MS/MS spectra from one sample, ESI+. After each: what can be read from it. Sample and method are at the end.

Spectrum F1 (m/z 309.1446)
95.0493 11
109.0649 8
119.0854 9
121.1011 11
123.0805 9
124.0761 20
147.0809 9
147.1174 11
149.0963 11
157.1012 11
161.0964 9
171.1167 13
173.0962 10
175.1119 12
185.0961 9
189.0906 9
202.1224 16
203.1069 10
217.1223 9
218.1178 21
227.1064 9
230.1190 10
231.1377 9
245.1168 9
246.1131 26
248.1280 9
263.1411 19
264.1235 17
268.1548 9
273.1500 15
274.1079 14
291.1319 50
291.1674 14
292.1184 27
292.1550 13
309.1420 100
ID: Mass differences fit NH3 to 292.1184, H2O + NH3 to 274.1079, CH3NO to 264.1235. By mass alone: 171.1167 C13H15+, 157.1012 C12H13+, 149.0963 C10H13O+, 147.1174 C11H15+, 124.0761 C7H10NO+, 123.0805 C8H11O+, 121.1011 C9H13+, 119.0854 C9H11+, 109.0649 C7H9O+, 95.0493 C6H7O+. tR 263 s.

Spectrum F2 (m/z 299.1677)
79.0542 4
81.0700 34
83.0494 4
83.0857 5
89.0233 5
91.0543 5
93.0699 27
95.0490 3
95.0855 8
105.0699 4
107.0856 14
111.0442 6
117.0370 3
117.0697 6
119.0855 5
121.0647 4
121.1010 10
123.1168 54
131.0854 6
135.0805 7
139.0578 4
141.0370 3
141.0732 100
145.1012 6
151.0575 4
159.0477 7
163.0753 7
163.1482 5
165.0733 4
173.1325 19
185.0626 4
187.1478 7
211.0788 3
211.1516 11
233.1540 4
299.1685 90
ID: Ranked ion formulas (unconfirmed): C16H27O3S+ 0.87. Under C16H27O3S+: fragment formulas: 233.1540 C15H21O2+, 211.1516 C13H23S+, 187.1478 C14H19+, 173.1325 C13H17+, 163.1482 C12H19+, 163.0753 C10H11O2+, 159.0477 C7H11O2S+, 151.0575 C9H11S+, 145.1012 C11H13+, 141.0732 C8H13S+, 135.0805 C9H11O+, 131.0854 C10H11+, 123.1168 C9H15+, 121.1010 C9H13+, 121.0647 C8H9O+, 119.0855 C9H11+, 117.0697 C9H9+, 111.0442 C6H7O2+, 107.0856 C8H11+, 105.0699 C8H9+, 95.0855 C7H11+, 93.0699 C7H9+, 91.0543 C7H7+, 89.0233 C3H5O3+, 83.0857 C6H11+, 81.0700 C6H9+, 79.0542 C6H7+. tR 263 s.

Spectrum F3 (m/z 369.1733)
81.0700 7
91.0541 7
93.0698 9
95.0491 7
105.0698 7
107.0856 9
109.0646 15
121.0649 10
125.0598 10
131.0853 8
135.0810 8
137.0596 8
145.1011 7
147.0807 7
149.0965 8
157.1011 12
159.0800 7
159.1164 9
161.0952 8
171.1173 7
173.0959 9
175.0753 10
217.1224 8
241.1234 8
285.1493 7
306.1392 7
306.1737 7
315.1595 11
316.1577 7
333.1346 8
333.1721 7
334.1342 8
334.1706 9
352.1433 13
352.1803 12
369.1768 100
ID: C18H26NO7+; most likely C18H22O7 as [M+NH4]+. No structure assigned. What was isolated is the M+1 isotope of that ion. tR 267 s.

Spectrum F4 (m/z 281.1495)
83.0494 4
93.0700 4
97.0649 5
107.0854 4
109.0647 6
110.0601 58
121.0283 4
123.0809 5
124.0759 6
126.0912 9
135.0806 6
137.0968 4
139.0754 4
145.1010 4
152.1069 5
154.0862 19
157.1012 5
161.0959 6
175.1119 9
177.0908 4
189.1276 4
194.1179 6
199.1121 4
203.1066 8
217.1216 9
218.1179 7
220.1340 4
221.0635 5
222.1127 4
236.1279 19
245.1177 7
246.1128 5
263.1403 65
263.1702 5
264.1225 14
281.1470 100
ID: Mass differences fit NH3 to 264.1225, H2O to 263.1403, CH3NO to 236.1279. By mass alone: 157.1012 C12H13+, 154.0862 C8H12NO2+, 152.1069 C9H14NO+, 145.1010 C11H13+, 139.0754 C8H11O2+, 135.0806 C9H11O+, 126.0912 C7H12NO+, 124.0759 C7H10NO+, 123.0809 C8H11O+, 110.0601 C6H8NO+, 109.0647 C7H9O+, 107.0854 C8H11+, 97.0649 C6H9O+, 93.0700 C7H9+, 83.0494 C5H7O+. tR 252 s.

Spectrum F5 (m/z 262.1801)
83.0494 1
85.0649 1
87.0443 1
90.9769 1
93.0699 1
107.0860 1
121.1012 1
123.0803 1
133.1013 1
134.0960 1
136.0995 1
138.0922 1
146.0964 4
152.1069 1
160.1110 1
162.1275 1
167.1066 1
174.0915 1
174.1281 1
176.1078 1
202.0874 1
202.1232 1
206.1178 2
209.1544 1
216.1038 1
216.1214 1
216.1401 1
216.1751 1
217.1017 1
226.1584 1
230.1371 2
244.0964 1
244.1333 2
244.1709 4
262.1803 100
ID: C16H24NO2+; most likely C16H23NO2 as [M+H]+. No structure assigned. tR 254 s.
Peak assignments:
m/z 262.1803 precursor
m/z 226.1584 C16H20N+ (2 H2O lost)
m/z 216.1751 C15H22N+ (CH2O2 lost)
m/z 209.1544 C13H21O2+ (C3H3N lost)
m/z 206.1178 C12H16NO2+ (C4H8 lost)
m/z 202.1232 C13H16NO+ (C3H8O lost)
m/z 176.1078 C11H14NO+ (C5H10O lost)
m/z 174.1281 C12H16N+ (C4H8O2 lost)
m/z 174.0915 C11H12NO+ (C5H12O lost)
m/z 167.1066 C10H15O2+ (C6H9N lost)
m/z 162.1275 C11H16N+
m/z 152.1069 C9H14NO+
m/z 146.0964 C10H12N+
m/z 138.0922 C8H12NO+
m/z 134.0960 C9H12N+
m/z 133.1013 C10H13+
m/z 123.0803 C8H11O+
m/z 121.1012 C9H13+
m/z 107.0860 C8H11+
m/z 93.0699 C7H9+
m/z 87.0443 C4H7O2+
m/z 85.0649 C5H9O+
m/z 83.0494 C5H7O+
Possible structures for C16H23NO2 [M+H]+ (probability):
Inundatine, CC1CC2CC(=O)C34CC(O)CN5CC3CC2C54C1, p=15%
CC1CC2CC(=O)C3=CCCN4CCCC32C4(O)C1, p=5%
not listed, p=80%

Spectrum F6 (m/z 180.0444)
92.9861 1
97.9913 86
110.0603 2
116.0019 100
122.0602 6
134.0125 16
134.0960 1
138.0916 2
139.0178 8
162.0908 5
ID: Likely calcium adduct ion: CaC6H10N3O+. tR 261 s.

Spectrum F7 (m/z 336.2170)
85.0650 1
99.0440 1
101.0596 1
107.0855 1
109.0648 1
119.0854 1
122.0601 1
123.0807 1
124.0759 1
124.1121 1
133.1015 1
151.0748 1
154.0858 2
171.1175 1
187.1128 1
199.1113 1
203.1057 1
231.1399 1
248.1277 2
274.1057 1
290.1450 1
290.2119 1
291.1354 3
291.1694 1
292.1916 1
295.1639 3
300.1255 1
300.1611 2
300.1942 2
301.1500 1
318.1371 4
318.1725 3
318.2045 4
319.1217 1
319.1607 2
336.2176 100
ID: Ion formula probably C19H30NO4+. tR 270 s.

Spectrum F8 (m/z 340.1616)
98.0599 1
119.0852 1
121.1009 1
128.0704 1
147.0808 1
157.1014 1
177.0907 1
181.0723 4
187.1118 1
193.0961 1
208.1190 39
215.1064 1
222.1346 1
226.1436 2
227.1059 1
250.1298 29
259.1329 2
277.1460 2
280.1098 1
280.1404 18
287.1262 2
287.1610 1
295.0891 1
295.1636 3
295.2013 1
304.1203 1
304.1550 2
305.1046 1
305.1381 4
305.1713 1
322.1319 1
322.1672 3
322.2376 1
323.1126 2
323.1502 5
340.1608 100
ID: Mass differences fit C2H4O2 to 280.1404, C5H8O4 to 208.1190. tR 257 s.

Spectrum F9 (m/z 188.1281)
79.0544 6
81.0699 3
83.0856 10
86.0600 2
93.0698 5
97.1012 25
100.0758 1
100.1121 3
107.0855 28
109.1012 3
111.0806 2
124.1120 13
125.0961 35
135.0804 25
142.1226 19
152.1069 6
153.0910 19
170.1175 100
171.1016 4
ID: [M+H]+ of C9H17NO3; best candidate, uncertain: 9-amino-9-oxononanoic acid, NC(=O)CCCCCCCC(=O)O. Likely class: Fatty Acyls. tR 246 s.
Peak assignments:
m/z 170.1175 C9H16NO2+ (H2O lost)
m/z 153.0910 C9H13O2+ (H2O + NH3 lost)
m/z 152.1069 C9H14NO+ (2 H2O lost)
m/z 142.1226 C8H16NO+ (CH2O2 lost)
m/z 135.0804 C9H11O+ (2 H2O + NH3 lost)
m/z 125.0961 C8H13O+ (CH5NO2 lost)
m/z 124.1120 C8H14N+ (CH2O2 + H2O lost)
m/z 107.0855 C8H11+ (CH7NO3 lost)
m/z 97.1012 C7H13+ (C2H5NO3 lost)
m/z 93.0698 C7H9+ (C2H9NO3 lost)
m/z 83.0856 C6H11+
m/z 79.0544 C6H7+
Possible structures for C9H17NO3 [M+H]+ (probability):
9-amino-9-oxononanoic acid, NC(=O)CCCCCCCC(=O)O, p=53%
8-amino-7-oxononanoic acid, CC(N)C(=O)CCCCCC(=O)O, p=7%
8-amino-2-methyl-8-oxooctanoic acid, CC(CCCCCC(N)=O)C(=O)O, p=5%
not listed, p=35%

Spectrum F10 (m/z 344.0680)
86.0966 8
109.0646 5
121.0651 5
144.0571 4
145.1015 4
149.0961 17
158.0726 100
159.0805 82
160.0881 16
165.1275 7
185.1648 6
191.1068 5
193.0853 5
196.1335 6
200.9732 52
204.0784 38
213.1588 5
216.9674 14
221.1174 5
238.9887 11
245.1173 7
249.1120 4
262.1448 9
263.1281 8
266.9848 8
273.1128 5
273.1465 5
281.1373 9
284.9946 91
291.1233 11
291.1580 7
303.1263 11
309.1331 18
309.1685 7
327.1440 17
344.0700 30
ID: Likely calcium adduct ion: CaC9H22NO8S+. tR 269 s.

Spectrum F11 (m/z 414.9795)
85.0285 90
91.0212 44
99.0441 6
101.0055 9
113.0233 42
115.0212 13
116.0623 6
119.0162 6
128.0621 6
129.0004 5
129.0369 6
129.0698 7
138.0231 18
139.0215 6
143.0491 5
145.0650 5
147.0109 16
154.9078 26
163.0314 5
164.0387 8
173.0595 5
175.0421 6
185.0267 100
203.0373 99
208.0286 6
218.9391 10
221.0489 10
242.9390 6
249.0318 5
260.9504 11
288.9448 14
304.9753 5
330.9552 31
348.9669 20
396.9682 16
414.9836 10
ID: Mass differences fit H2O to 396.9682. By mass alone: 129.0698 C10H9+, 113.0233 C5H5O3+, 99.0441 C5H7O2+, 85.0285 C4H5O2+. tR 271 s.

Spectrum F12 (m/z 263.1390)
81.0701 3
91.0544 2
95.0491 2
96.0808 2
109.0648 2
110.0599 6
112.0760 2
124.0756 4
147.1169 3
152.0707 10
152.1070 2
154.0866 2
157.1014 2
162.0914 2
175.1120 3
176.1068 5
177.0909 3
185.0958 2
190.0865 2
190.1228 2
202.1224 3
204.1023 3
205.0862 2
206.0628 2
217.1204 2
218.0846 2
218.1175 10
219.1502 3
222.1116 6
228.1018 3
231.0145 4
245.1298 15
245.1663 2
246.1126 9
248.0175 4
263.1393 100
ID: Ion formula C14H19N2O3+; adduct and structure open. tR 250 s.
Peak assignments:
m/z 263.1393 precursor
m/z 246.1126 C14H16NO3+ (NH3 lost)
m/z 228.1018 C14H14NO2+ (H2O + NH3 lost)
m/z 222.1116 C12H16NO3+ (C2H3N lost)
m/z 219.1502 C13H19N2O+ (CO2 lost)
m/z 218.1175 C13H16NO2+ (CH3NO lost)
m/z 205.0862 C12H13O3+ (C2H6N2 lost)
m/z 204.1023 C12H14NO2+ (C2H5NO lost)
m/z 202.1224 C13H16NO+ (CH3NO2 lost)
m/z 190.1228 C12H16NO+ (C2H3NO2 lost)
m/z 190.0865 C11H12NO2+ (C3H7NO lost)
m/z 185.0958 C13H13O+ (CH6N2O2 lost)
m/z 177.0909 C11H13O2+ (C3H6N2O lost)
m/z 176.1068 C11H14NO+ (C3H5NO2 lost)
m/z 175.1120 C12H15O+ (C2H4N2O2 lost)
m/z 162.0914 C10H12NO+
m/z 157.1014 C12H13+
m/z 154.0866 C8H12NO2+
m/z 152.1070 C9H14NO+
m/z 152.0707 C8H10NO2+
m/z 147.1169 C11H15+
m/z 124.0756 C7H10NO+
m/z 112.0760 C6H10NO+
m/z 110.0599 C6H8NO+
m/z 109.0648 C7H9O+
m/z 96.0808 C6H10N+
m/z 95.0491 C6H7O+
m/z 91.0544 C7H7+
m/z 81.0701 C6H9+

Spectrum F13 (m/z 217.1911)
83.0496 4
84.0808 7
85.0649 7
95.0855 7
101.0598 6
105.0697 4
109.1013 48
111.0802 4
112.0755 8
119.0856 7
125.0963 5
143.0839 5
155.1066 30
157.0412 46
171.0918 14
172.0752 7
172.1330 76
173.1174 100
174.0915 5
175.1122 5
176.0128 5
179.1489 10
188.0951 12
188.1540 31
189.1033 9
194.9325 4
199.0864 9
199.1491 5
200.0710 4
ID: Mass differences fit C2H7N to 172.1330. By mass alone: 172.1330 C9H18NO2+, 109.1013 C8H13+, 101.0598 C5H9O2+, 95.0855 C7H11+, 85.0649 C5H9O+, 84.0808 C5H10N+. tR 250 s.

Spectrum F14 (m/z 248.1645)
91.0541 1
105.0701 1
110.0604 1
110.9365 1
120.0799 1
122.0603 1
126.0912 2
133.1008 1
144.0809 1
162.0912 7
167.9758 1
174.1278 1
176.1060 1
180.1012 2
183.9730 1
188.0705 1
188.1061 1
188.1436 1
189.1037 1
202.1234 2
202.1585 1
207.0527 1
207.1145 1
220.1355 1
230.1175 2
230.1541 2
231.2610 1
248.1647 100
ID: C15H22NO2+; most likely C15H21NO2 as [M+H]+. No structure assigned. tR 262 s.
Peak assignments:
m/z 248.1647 precursor
m/z 230.1541 C15H20NO+ (H2O lost)
m/z 202.1585 C14H20N+ (CH2O2 lost)
m/z 202.1234 C13H16NO+ (C2H6O lost)
m/z 188.1436 C13H18N+ (C2H4O2 lost)
m/z 188.1061 C12H14NO+ (C3H8O lost)
m/z 180.1012 C10H14NO2+ (C5H8 lost)
m/z 174.1278 C12H16N+ (C3H6O2 lost)
m/z 162.0912 C10H12NO+ (C5H10O lost)
m/z 144.0809 C10H10N+
m/z 133.1008 C10H13+
m/z 126.0912 C7H12NO+
m/z 122.0603 C7H8NO+
m/z 120.0799 C8H10N+
m/z 110.0604 C6H8NO+
m/z 105.0701 C8H9+
m/z 91.0541 C7H7+

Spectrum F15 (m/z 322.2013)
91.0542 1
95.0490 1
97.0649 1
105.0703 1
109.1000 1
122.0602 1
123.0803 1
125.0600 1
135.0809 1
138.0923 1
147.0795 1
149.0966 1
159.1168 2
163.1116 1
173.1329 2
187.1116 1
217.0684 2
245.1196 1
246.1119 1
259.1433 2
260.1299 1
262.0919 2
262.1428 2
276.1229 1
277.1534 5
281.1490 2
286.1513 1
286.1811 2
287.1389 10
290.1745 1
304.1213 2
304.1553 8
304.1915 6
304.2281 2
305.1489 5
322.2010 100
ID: Ion formula probably C18H28NO4+. tR 253 s.

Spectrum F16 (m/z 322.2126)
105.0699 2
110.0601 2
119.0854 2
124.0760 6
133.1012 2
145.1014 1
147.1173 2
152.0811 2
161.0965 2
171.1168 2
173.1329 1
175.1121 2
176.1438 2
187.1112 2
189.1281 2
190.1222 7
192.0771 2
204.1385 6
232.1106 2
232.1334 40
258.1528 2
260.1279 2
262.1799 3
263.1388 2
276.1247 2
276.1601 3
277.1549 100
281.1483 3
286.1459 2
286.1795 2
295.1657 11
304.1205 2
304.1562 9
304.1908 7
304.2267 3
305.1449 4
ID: Mass differences fit C2H7N to 277.1549. Ranked ion formulas (unconfirmed): C17H28N3O3+ 0.53. Top candidate: [M+H]+ of C17H27N3O3. Under C17H28N3O3+: main product ions: 277.1549 C15H21N2O3+, 232.1334 C14H18NO2+, 204.1385 C13H18NO+, 190.1222 C12H16NO+, 124.0760 C7H10NO+. tR 263 s.

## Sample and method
Source given for the study: environmental samples
MS platform: Q Exactive
Sample: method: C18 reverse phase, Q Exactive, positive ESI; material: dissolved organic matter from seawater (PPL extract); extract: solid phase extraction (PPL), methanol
Data set: Lab ETNP 2017 and 2018
Tags: DOM, marine metabolomes
